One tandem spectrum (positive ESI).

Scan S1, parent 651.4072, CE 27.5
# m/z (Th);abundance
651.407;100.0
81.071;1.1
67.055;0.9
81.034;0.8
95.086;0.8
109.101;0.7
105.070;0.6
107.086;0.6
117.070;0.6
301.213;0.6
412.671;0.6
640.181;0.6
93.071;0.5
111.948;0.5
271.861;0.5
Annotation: Tentative composition C32H55N6O8+. This spectrum alone may not be enough to confirm it. (p = 0.53).
Peaks: 67.055: C5H7+; 81.034: C5H5O+; 81.071: C6H9+; 93.071: C7H9+; 95.086: C7H11+; 105.070: C8H9+; 107.086: C8H11+; 109.101: C8H13+; 117.070: C9H9+; 651.407: precursor
